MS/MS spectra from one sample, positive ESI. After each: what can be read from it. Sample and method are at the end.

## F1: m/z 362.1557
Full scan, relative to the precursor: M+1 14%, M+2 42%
strong (>30%): 249.0717 [C8H13N2O7+ (loss of C6H11NO)] 86.0965 [C5H12N+]
medium (5-30%): 362.1566 [C14H24N3O8+ precursor] 134.0448 [C4H8NO4+] 229.1182 [C10H17N2O4+ (loss of C4H7NO4)] 203.0664 [C7H11N2O5+ (loss of C7H13NO3)] 70.0287 [C3H4NO+] 88.0394 [C3H6NO2+]
weak (<5%): 69.0699 [C5H9+] 116.0341 [C4H6NO3+]
-> Tentatively Ile-Asp-Asp, CCC(C)C(N)C(=O)NC(CC(=O)O)C(=O)NC(CC(=O)O)C(=O)O or a related isomer (C14H23N3O8, [M+H]+). Retention time: 2.4 min. Collision energy 32.
Candidates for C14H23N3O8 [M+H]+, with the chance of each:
Ile-Asp-Asp, CCC(C)C(N)C(=O)NC(CC(=O)O)C(=O)NC(CC(=O)O)C(=O)O, p=0.04
CC(C)CC(N)C(=O)NC(CC(=O)NC(CC(=O)O)C(=O)O)C(=O)O (in silico), p=0.04
Leu-Asp-Asp, CC(C)CC(N)C(=O)NC(CC(=O)O)C(=O)NC(CC(=O)O)C(=O)O, p=0.03
something else, p=0.89

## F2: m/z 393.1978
strong (>30%): 72.0809 [C4H10N+] 270.1448 [C12H20N3O4+ (loss of C3H9NO4)] 133.0609 [C4H9N2O3+] 88.0394 [C3H6NO2+] 70.0652 [C4H8N+]
medium (5-30%): 84.0445 [C4H6NO+] 189.0868 [C7H13N2O4+] 171.0767 [C7H11N2O3+] 205.1186 [C8H17N2O4+ (loss of C7H12N2O4)] 161.0912
-> Tentative composition C15H29N4O8+. This ion alone may not settle the call. The spectrum may be mixed. Retention time: 2.4 min. Collision energy 32.

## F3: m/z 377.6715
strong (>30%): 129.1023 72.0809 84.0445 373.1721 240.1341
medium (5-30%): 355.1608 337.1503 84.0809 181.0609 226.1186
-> Fragments with one fitting formula: 129.1023 C6H13N2O+, 84.0809 C5H10N+, 84.0445 C4H6NO+, 72.0809 C4H10N+. Often a marker: 84.0809 (lysine or pipecolate immonium), 84.0445 (glutamate or glutamine fragment); isomers are possible. The spectrum may be mixed. Retention time: 2.4 min. Collision energy 32.

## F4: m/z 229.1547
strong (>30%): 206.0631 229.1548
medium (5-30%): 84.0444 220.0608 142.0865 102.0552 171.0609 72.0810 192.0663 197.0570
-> Composition C11H21N2O3+; not identified further. A better scan would help confirm this. The spectrum may be mixed. Retention time: 2.5 min. Collision energy 32.

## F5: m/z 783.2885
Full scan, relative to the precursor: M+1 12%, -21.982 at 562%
strong (>30%): 783.2878 [C28H44N10NaO15+ precursor] 381.1510 668.2634
medium (5-30%): 294.1169 277.0914 651.2332 409.1407 650.2437 [C27H36N7O12+ (loss of CH8N3NaO3)] 225.0949 322.1075
-> Likely formula C28H44N10O15 ([M+Na]+, ion C28H44N10NaO15+). This ion alone may not settle the call. Retention time: 2.5 min. Collision energy 32.

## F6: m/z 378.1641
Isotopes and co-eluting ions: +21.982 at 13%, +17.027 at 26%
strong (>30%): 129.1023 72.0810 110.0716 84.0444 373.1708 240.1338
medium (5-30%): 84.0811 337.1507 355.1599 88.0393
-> Fragments with one fitting formula: 129.1023 C6H13N2O+, 110.0716 C5H8N3+, 88.0393 C3H6NO2+, 84.0811 C5H10N+, 84.0444 C4H6NO+, 72.0810 C4H10N+. Often a marker: 110.0716 (histidine immonium), 84.0811 (lysine or pipecolate immonium), 84.0444 (glutamate or glutamine fragment); isomers are possible. Retention time: 2.5 min. Collision energy 32.

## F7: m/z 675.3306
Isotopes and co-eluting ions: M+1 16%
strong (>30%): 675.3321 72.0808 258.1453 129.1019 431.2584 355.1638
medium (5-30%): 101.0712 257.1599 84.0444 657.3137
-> Fragments with one fitting formula: 101.0712 C4H9N2O+, 84.0444 C4H6NO+, 72.0808 C4H10N+. Often a marker: 84.0444 (glutamate or glutamine fragment); isomers are possible. Retention time: 2.5 min. Collision energy 32.

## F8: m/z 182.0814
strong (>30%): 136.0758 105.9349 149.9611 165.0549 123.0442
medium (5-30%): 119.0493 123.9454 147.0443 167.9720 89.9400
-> [M+H]+ of C9H11NO3: Tyrosine, NC(Cc1ccc(O)cc1)C(=O)O. Much of the strong signal is not assigned to this ion. The spectrum may be mixed. Retention time: 2.5 min. Collision energy 32.

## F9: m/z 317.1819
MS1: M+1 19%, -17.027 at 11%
strong (>30%): 86.0964 [C5H12N+]
medium (5-30%): 228.1348 [C10H18N3O3+ (loss of C3H7NO2)] 204.0980 [C7H14N3O4+ (loss of C6H11NO)] 170.0442 [C7H8NO4+ (loss of C6H17N3O)] 187.0720 [C7H11N2O4+ (loss of C6H14N2O)] 183.1129 [C9H15N2O2+ (loss of C4H10N2O3)] 211.1083 [C10H15N2O3+ (loss of C3H10N2O2)] 124.0392 [C6H6NO2+ (loss of C7H19N3O3)] 300.1553 [C13H22N3O5+ (loss of NH3)] 254.1518
-> Tentatively Leu-Asn-Ala, CC(C)CC(N)C(=O)NC(CC(N)=O)C(=O)NC(C)C(=O)O or a related isomer (C13H24N4O5, [M+H]+). Likely class: Polypeptides. Retention time: 2.5 min. Collision energy 32.
Candidates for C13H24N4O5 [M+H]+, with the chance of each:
Leu-Asn-Ala, CC(C)CC(N)C(=O)NC(CC(N)=O)C(=O)NC(C)C(=O)O, p=0.16
Ile-Asn-Ala, CCC(C)C(N)C(=O)NC(CC(N)=O)C(=O)NC(C)C(=O)O, p=0.13
something else, p=0.71

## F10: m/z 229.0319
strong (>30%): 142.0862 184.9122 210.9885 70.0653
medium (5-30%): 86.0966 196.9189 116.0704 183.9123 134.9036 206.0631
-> Not annotated. The spectrum may be mixed. Retention time: 2.5 min. Collision energy 32.

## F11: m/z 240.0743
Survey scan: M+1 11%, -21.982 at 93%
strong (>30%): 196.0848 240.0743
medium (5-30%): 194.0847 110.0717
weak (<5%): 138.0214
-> Losses from the precursor: CO2 to 196.0848. Fragments with one fitting formula: 110.0717 C5H8N3+. Tentative formulas, best first: C11H11N3NaO2+ 0.23. Retention time: 2.6 min. Collision energy 32.

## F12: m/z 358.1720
strong (>30%): 358.1719 [C14H24N5O6+ precursor]
medium (5-30%): 340.1622 [C14H22N5O5+ (loss of H2O)] 70.0652 [C4H8N+] 84.0446 [C4H6NO+] 115.0867 [C5H11N2O+] 116.0707 [C5H10NO2+] 270.1077 [C11H16N3O5+ (loss of C3H8N2O)] 227.1018 [C8H13N5O3+•] 154.0618 [C6H8N3O2+]
weak (<5%): 102.0545 [C4H8NO2+]
-> Tentative composition C14H24N5O6+. The spectrum may be mixed. Retention time: 2.7 min. Collision energy 32.

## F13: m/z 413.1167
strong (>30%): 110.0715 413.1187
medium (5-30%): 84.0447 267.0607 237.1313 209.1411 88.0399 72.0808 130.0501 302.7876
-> Fragments with one fitting formula: 130.0501 C5H8NO3+, 110.0715 C5H8N3+, 88.0399 C3H6NO2+, 84.0447 C4H6NO+, 72.0808 C4H10N+. Often a marker: 110.0715 (histidine immonium), 84.0447 (glutamate or glutamine fragment); isomers are possible. The spectrum may be mixed. Retention time: 2.7 min. Collision energy 32.

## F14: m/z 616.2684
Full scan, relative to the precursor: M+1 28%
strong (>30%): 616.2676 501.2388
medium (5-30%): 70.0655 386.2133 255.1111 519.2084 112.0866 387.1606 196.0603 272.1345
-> Fragments with one fitting formula: 112.0866 C5H10N3+, 70.0655 C4H8N+. Often a marker: 70.0655 (proline immonium); isomers are possible. Retention time: 2.7 min. Collision energy 32.

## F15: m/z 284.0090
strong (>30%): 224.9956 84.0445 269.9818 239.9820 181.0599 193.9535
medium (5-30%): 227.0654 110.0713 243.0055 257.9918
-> Reads as iron adduct ion (FeC9H12N2O5+). Retention time: 2.7 min. Collision energy 32.

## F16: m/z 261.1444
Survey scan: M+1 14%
strong (>30%): 86.0965 [C5H12N+ (loss of C6H9NO5)] 110.0715 148.0606 [C5H10NO4+ (loss of C6H11NO)] 261.1442 [C11H21N2O5+ precursor]
medium (5-30%): 168.1387 [C10H18NO+ (loss of CH3NO4)] 156.0766 84.0809 [C5H10N+ (loss of C6H11NO5)] 70.0654 [C4H8N+ (loss of C7H13NO5)] 152.0704 [C8H10NO2+ (loss of C3H11NO3)] 88.0393 [C3H6NO2+ (loss of C8H15NO3)]
-> Tentative composition C11H21N2O5+. Possibly formed in the source. Retention time: 2.7 min. Collision energy 32.

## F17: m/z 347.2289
strong (>30%): 129.1024 [C6H13N2O+] 84.0809 [C5H10N+] 86.0965 [C5H12N+] 88.0394 [C3H6NO2+] 110.0714 [C5H8N3+] 347.2291 [C15H31N4O5+ precursor]
medium (5-30%): 84.0445 [C4H6NO+] 106.0500 [C3H8NO3+] 70.0289 [C3H4NO+] 60.0447 [C2H6NO+]
-> Tentatively Lys-Ser-Leu, CC(C)CC(NC(=O)C(CO)NC(=O)C(N)CCCCN)C(=O)O or a related isomer (C15H30N4O5, [M+H]+). The spectrum may be mixed. Retention time: 2.8 min. Collision energy 32.

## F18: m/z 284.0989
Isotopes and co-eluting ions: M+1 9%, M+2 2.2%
strong (>30%): 152.0569 [C5H6N5O+ (loss of C5H8O4)]
weak (<5%): 166.0501 [C8H8NO3+ (loss of C2H6N4O2)]
-> Tentatively Guanosine, Nc1nc2c(ncn2C2OC(CO)C(O)C2O)c(=O)[nH]1 or a related isomer (C10H13N5O5, [M+H]+). Retention time: 2.8 min. Collision energy 32.
Candidates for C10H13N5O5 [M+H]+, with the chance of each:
Guanosine, Nc1nc2c(ncn2C2OC(CO)C(O)C2O)c(=O)[nH]1, p=0.36
Crotonoside, Nc1nc(O)nc2c1ncn2C1OC(CO)C(O)C1O, p=0.08
Nc1[nH]c(=O)nc2c1ncn2C1(O)C(O)COC1CO, p=0.04
something else, p=0.52

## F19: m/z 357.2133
strong (>30%): 129.1024 [C6H13N2O+] 110.0715 [C5H8N3+] 84.0808 [C5H10N+] 88.0394 [C3H6NO2+] 86.0965 [C5H12N+] 84.0445 [C4H6NO+]
medium (5-30%): 106.0500 [C3H8NO3+] 70.0289 [C3H4NO+] 60.0447 [C2H6NO+] 195.0869 [C8H11N4O2+ (loss of C8H18O3)]
-> Tentative composition C16H29N4O5+. The spectrum may be mixed. Retention time: 2.8 min. Collision energy 32.

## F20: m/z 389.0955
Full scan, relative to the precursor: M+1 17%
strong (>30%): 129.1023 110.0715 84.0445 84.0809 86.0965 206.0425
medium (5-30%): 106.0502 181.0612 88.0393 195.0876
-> Fragments with one fitting formula: 129.1023 C6H13N2O+, 110.0715 C5H8N3+, 106.0502 C3H8NO3+, 88.0393 C3H6NO2+, 86.0965 C5H12N+, 84.0809 C5H10N+, 84.0445 C4H6NO+. Often a marker: 110.0715 (histidine immonium), 86.0965 (leucine or isoleucine immonium), 84.0809 (lysine or pipecolate immonium); isomers are possible. Retention time: 2.8 min. Collision energy 32.

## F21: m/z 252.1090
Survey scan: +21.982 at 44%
strong (>30%): 136.0619 [C5H6N5+ (loss of C5H8O3)]
medium (5-30%): 252.1068 [C10H14N5O3+ precursor]
weak (<5%): 117.0546 [C5H9O3+ (loss of C5H5N5)]
-> Tentatively Deoxyadenosine, Nc1ncnc2c1ncn2C1CC(O)C(CO)O1 (C10H13N5O3, [M+H]+). Retention time: 2.8 min. Collision energy 32.
Candidates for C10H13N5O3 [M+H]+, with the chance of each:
Deoxyadenosine, Nc1ncnc2c1ncn2C1CC(O)C(CO)O1, p=0.56
5'-deoxyadenosine, CC1OC(n2cnc3c(N)ncnc32)C(O)C1O, p=0.05
something else, p=0.39

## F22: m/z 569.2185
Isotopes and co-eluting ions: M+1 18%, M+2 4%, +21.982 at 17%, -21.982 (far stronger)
strong (>30%): 569.2177 [C21H34N6NaO11+ precursor] 325.1479
medium (5-30%): 440.1749 [C16H27N5NaO8+ (loss of C5H7NO3)] 395.1538 441.1608 280.1281 169.0583 [C5H10N2NaO3+] 423.1470 [C13H23N6O10+ (loss of C8H11NaO)] 197.0890 312.1167 [C11H19N3NaO6+]
-> Likely formula C21H34N6O11 ([M+Na]+, ion C21H34N6NaO11+). This ion alone may not settle the call. Retention time: 2.8 min. Collision energy 32.

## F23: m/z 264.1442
strong (>30%): 85.0285 [C4H5O2+ (loss of C7H17NO4)] 246.1333 [C11H20NO5+ (loss of H2O)] 200.1283 [C10H18NO3+ (loss of CH2O2 + H2O)] 87.0328 228.1233 [C11H18NO4+ (loss of 2 H2O)] 86.0318 147.0544
medium (5-30%): 146.0534 145.0500 [C6H9O4+ (loss of C5H13NO2)] 218.1384 [C10H20NO4+ (loss of CH2O2)]
-> Likely formula C11H21NO6 ([M+H]+, ion C11H22NO6+). Likely class: Carboxylic acids and derivatives. A better scan would help confirm this. The spectrum may be mixed. Retention time: 2.8 min. Collision energy 32.
Candidates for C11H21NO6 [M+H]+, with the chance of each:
CC(C)CC(NCC(=O)C(O)C(O)CO)C(=O)O, p=0.17
CC(C)CC(NCC1(O)OCC(O)C1O)C(=O)O (in silico), p=0.05
something else, p=0.78

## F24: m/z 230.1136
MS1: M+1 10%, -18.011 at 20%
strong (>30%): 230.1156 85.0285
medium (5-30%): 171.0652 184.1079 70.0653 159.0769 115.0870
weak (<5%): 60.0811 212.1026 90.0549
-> Losses from the precursor: CH2O2 to 184.1079. Fragments with one fitting formula: 159.0769 C6H11N2O3+, 115.0870 C5H11N2O+, 85.0285 C4H5O2+, 70.0653 C4H8N+, 60.0811 C3H10N+. Often a marker: 85.0285 (the acylcarnitine marker); isomers are possible. Retention time: 2.8 min. Collision energy 32.

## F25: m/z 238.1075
strong (>30%): 220.0971 [C12H14NO3+ (loss of H2O)] 176.1071 [C11H14NO+ (loss of CH2O3)] 84.0446 [C4H6NO+ (loss of C8H10O3)] 86.0964 [C5H12N+ (loss of C7H4O4)] 224.0641 129.1025 84.0808 [C5H10N+ (loss of C7H6O4)]
medium (5-30%): 174.0910 [C11H12NO+ (loss of CH2O2 + H2O)] 110.0717 74.0603 [C3H8NO+ (loss of C9H8O3)]
-> Tentative composition C12H16NO4+. A better scan would help confirm this. The spectrum may be mixed. Retention time: 2.9 min. Collision energy 32.

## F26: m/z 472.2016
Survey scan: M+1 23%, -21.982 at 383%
strong (>30%): 472.2012 [C17H31N5NaO9+ precursor]
medium (5-30%): 428.1716 293.0941 415.1792 [C15H28N4NaO8+ (loss of C2H3NO)] 371.1548 [C13H24N4NaO7+ (loss of C4H7NO2)]
weak (<5%): 84.0444 [C4H6NO+] 454.1928 [C17H29N5NaO8+ (loss of H2O)] 353.1432 [C13H22N4NaO6+ (loss of C4H9NO3)] 148.0615 129.1030 [C6H13N2O+]
-> Likely formula C17H31N5O9 ([M+Na]+, ion C17H31N5NaO9+). Retention time: 2.9 min. Collision energy 32.

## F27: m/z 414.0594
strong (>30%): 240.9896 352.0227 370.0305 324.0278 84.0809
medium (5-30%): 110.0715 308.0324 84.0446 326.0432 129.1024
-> Fragments with one fitting formula: 129.1024 C6H13N2O+, 110.0715 C5H8N3+, 84.0809 C5H10N+, 84.0446 C4H6NO+. Often a marker: 110.0715 (histidine immonium), 84.0809 (lysine or pipecolate immonium), 84.0446 (glutamate or glutamine fragment); isomers are possible. The spectrum may be mixed. Retention time: 2.9 min. Collision energy 32.

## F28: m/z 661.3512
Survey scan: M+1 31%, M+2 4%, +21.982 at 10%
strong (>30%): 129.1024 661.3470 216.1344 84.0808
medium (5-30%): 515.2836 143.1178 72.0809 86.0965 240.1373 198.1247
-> Fragments with one fitting formula: 143.1178 C7H15N2O+, 129.1024 C6H13N2O+, 86.0965 C5H12N+, 84.0808 C5H10N+, 72.0809 C4H10N+. Often a marker: 84.0808 (lysine or pipecolate immonium); isomers are possible. Retention time: 3.0 min. Collision energy 32.

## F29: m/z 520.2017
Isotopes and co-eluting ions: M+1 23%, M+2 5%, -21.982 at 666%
strong (>30%): 520.2013 [C21H31N5NaO9+ precursor] 419.1535 [C17H24N4NaO7+ (loss of C4H7NO2)]
medium (5-30%): 401.1414 [C14H24N3NaO9+•] 458.1996 291.0959 [C12H16N2NaO5+] 374.1353 [C18H20N3O6+ (loss of C3H11N2NaO3)] 373.1470 [C15H26NaO9+ (loss of C6H5N5)] 169.0586 [C5H10N2NaO3+] 502.1909 [C21H29N5NaO8+ (loss of H2O)]
weak (<5%): 402.1257 [C14H20N5O9+ (loss of C7H11Na)]
-> Tentative composition C21H31N5NaO9+. Retention time: 3.0 min. Collision energy 32.

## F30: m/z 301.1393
strong (>30%): 301.1391 [C13H21N2O6+ precursor] 283.0497 283.1281 [C13H19N2O5+ (loss of H2O)] 285.0261 151.0860 [C8H11N2O+ (loss of C5H10O5)]
medium (5-30%): 84.0443 [C4H6NO+] 84.0805 [C5H10N+] 267.0166 102.0546 [C4H8NO2+ (loss of C9H13NO4)] 284.1129 [C13H18NO6+ (loss of NH3)]
-> Composition C13H21N2O6+; not identified further. This ion alone may not settle the call. The spectrum may be mixed. Retention time: 3.0 min. Collision energy 32.

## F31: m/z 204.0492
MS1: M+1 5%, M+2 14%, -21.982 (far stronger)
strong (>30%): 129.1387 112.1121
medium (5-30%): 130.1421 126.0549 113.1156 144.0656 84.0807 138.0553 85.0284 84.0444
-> Composition C6H7N5NaO2+; not identified further. This ion alone may not settle the call. Much of the strong signal is not assigned to this ion. Retention time: 3.0 min. Collision energy 32.

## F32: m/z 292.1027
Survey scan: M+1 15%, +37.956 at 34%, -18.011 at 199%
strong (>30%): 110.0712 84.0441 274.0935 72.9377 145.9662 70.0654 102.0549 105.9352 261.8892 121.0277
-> Losses from the precursor: H2O to 274.0935. Fragments with one fitting formula: 110.0712 C5H8N3+, 102.0549 C4H8NO2+, 84.0441 C4H6NO+, 70.0654 C4H8N+. Often a marker: 110.0712 (histidine immonium), 84.0441 (glutamate or glutamine fragment), 70.0654 (proline immonium); isomers are possible. Retention time: 3.0 min. Collision energy 32.

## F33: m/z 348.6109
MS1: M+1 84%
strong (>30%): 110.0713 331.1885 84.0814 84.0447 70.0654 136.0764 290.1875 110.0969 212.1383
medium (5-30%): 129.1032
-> Fragments with one fitting formula: 110.0969 C7H12N+, 110.0713 C5H8N3+, 84.0814 C5H10N+, 84.0447 C4H6NO+, 70.0654 C4H8N+. Often a marker: 110.0713 (histidine immonium), 84.0814 (lysine or pipecolate immonium), 84.0447 (glutamate or glutamine fragment); isomers are possible. Retention time: 3.1 min. Collision energy 32.

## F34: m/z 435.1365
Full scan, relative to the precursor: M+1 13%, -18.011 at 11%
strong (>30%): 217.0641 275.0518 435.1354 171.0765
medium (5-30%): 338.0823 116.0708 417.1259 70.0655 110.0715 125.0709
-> Losses from the precursor: H2O to 417.1259. Fragments with one fitting formula: 171.0765 C7H11N2O3+, 125.0709 C6H9N2O+, 116.0708 C5H10NO2+, 110.0715 C5H8N3+, 70.0655 C4H8N+. Often a marker: 110.0715 (histidine immonium), 70.0655 (proline immonium); isomers are possible. Tentative formulas, best first: C16H27N4O6S2+ 0.10. Retention time: 3.1 min. Collision energy 32.

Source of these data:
Species: Homo sapiens
MS platform: Thermo Q Exactive HF-X Orbitrap
Clinical group: normal semen quality
Material: seminal plasma
Birth outcome: Live birth
Run details: seminal quality: NSQ; chromatography: Reversed phase; Acquity UPLC HSS T3 C18 (100 x 2.1mm, 1.8um)
Project: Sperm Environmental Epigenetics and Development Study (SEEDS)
